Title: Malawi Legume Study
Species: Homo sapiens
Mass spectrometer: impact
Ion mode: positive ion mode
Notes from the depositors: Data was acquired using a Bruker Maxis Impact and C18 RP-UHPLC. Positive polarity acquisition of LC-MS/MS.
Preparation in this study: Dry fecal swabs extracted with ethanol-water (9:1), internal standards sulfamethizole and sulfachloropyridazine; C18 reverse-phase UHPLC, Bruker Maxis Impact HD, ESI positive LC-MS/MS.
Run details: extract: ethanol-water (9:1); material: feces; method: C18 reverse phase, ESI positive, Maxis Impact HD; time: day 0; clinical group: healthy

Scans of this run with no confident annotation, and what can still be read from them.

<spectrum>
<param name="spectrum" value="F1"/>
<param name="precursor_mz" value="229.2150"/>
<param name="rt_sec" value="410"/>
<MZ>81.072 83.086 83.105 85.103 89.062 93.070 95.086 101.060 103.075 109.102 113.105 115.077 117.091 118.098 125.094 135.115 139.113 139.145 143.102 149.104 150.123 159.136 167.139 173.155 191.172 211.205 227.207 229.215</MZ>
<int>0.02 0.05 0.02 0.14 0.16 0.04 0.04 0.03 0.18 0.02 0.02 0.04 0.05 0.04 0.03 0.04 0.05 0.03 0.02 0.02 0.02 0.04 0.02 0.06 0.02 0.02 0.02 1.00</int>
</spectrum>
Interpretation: The ion is C14H29O2+. This scan alone may not settle the call.

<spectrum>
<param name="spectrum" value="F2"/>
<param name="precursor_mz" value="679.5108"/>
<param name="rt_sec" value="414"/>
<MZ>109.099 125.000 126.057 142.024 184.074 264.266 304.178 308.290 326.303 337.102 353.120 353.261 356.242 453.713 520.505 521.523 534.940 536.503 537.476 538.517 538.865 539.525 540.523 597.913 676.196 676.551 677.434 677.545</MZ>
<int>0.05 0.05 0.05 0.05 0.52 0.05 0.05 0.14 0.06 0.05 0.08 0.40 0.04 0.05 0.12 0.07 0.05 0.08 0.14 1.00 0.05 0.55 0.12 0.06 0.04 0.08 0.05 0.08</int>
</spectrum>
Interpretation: Tentative composition C36H73NO8P+. What was isolated is the M+1 isotope of that ion.

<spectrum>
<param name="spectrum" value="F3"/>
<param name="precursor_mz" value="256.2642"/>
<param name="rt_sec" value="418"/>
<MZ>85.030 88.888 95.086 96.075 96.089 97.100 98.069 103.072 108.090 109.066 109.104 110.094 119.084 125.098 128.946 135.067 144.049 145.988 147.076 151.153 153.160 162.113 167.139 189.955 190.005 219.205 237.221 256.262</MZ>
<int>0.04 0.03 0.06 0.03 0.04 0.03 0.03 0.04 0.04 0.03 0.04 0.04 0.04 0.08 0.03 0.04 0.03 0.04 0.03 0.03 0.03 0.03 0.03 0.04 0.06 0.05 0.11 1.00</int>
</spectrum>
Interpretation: Tentative composition C16H34NO+. This scan alone may not settle the call.

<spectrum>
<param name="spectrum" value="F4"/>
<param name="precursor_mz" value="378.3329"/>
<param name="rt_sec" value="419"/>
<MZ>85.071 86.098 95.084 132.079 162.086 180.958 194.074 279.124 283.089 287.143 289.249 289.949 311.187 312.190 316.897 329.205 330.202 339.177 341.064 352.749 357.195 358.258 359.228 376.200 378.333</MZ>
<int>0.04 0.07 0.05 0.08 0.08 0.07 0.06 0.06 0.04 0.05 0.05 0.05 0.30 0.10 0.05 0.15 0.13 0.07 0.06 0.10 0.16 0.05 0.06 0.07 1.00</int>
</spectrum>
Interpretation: The ion is C22H45NNaO2+. This ion alone may not settle the call.

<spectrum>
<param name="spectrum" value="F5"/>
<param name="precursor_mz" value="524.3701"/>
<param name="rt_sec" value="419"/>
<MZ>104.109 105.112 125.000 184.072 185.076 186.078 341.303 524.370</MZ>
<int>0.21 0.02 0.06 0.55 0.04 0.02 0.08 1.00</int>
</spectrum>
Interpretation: The ion is C26H55NO7P+. Class: Glycerophospholipids. This scan alone may not settle the call.
Peak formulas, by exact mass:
524.370 C26H55NO7P+ (precursor)
341.303 C21H41O3+
184.072 C5H15NO4P+
125.000 C2H6O4P+

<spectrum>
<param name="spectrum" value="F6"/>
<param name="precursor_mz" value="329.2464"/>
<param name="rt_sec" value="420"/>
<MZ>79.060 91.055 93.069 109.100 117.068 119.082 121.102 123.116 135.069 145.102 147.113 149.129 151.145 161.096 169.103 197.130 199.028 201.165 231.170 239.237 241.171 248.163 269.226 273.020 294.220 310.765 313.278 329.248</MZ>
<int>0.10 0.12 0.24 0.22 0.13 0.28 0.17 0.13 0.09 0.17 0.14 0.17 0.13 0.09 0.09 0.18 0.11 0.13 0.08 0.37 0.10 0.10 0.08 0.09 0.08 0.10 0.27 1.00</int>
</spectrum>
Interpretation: Tentative composition C22H33O2+.

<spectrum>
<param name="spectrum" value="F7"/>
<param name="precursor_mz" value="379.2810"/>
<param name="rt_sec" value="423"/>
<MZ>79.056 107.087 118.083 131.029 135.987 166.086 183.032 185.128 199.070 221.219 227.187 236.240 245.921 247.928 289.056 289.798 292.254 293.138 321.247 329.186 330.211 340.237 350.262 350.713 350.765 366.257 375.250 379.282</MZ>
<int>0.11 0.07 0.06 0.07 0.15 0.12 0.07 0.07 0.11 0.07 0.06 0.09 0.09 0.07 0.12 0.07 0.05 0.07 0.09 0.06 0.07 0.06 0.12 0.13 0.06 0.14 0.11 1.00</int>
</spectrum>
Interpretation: The ion is C21H40NaO4+. This ion alone may not settle the call.

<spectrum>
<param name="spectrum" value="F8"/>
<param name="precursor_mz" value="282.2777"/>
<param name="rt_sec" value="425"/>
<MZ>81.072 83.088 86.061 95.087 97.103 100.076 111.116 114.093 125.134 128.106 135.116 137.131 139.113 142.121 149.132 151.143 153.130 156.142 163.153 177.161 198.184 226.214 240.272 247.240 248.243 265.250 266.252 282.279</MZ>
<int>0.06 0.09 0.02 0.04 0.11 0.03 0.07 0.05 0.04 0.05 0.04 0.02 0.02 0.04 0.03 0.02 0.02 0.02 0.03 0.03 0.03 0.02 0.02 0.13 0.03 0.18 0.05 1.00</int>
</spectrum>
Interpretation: [M+H]+ of FA 18:1 amide, C18H35NO.

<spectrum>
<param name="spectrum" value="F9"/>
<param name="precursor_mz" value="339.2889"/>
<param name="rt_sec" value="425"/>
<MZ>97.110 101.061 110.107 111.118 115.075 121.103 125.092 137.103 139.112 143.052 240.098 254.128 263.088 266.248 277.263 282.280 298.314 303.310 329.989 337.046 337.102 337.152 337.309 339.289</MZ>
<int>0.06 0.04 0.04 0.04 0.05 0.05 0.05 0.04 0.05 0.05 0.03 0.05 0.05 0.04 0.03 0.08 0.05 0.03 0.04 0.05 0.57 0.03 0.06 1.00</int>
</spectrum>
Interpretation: The ion is C21H39O3+. This scan alone may not settle the call.

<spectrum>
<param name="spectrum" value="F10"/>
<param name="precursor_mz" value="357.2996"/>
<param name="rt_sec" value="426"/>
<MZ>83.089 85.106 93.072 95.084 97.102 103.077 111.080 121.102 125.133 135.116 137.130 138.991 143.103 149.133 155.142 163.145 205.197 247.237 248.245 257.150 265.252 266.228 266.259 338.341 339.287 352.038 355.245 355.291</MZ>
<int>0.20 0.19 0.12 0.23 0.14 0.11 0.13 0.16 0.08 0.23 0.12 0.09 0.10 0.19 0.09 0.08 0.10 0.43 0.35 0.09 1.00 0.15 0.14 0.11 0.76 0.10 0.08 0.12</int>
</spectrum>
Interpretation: The ion is C21H41O4+. This scan alone may not settle the call.
Peak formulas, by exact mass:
339.287 C21H39O3+ (H2O lost)
265.252 C18H33O+ (C3H8O3 lost)
155.142 C10H19O+
149.133 C11H17+
135.116 C10H15+
125.133 C9H17+
121.102 C9H13+
111.080 C7H11O+
97.102 C7H13+

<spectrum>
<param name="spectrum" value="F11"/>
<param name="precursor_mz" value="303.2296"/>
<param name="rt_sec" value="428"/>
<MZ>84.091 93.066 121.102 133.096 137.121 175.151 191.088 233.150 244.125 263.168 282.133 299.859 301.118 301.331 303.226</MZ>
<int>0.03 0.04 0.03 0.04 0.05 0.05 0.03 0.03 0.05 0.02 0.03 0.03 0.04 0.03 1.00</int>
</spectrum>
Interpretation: Tentative composition C18H32NaO2+. This scan alone may not settle the call.

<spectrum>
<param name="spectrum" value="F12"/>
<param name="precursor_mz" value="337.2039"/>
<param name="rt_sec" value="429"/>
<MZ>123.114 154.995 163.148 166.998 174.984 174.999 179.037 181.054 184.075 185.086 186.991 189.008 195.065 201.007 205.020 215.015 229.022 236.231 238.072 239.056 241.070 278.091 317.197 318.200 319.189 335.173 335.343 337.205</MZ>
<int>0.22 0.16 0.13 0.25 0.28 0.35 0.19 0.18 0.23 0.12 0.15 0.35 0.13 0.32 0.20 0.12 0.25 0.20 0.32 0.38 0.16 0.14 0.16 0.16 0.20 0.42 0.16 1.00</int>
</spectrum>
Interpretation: Mass differences fit HF to 317.197. Small ions: 163.148 C12H19+.

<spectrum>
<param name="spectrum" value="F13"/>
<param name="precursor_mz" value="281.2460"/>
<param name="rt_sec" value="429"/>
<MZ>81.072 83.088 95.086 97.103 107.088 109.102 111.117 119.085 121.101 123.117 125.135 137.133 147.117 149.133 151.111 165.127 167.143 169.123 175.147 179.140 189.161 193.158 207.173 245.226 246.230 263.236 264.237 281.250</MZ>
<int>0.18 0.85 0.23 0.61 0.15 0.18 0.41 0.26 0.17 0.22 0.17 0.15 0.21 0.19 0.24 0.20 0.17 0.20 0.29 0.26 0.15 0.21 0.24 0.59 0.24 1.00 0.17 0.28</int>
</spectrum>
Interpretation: Likely formula C18H32O2 ([M+H]+, ion C18H33O2+). Class: Fatty Acyls.
Peak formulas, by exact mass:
281.250 C18H33O2+ (precursor)
263.236 C18H31O+ (H2O lost)
245.226 C18H29+ (2 H2O lost)
207.173 C14H23O+ (C4H10O lost)
193.158 C13H21O+ (C5H12O lost)
169.123 C10H17O2+
167.143 C11H19O+
165.127 C11H17O+
151.111 C10H15O+
149.133 C11H17+
147.117 C11H15+
137.133 C10H17+
123.117 C9H15+
121.101 C9H13+
119.085 C9H11+
111.117 C8H15+
109.102 C8H13+
95.086 C7H11+

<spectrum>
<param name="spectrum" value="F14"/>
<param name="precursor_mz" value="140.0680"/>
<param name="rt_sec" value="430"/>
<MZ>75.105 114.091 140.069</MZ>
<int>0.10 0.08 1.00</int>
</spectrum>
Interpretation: Tentative composition C5H11NNaO2+. This scan alone may not settle the call.

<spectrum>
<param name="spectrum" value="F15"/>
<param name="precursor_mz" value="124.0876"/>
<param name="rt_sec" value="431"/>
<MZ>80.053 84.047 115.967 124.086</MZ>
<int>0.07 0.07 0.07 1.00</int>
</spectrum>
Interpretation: Tentative composition C6H10N3+. This scan alone may not settle the call.
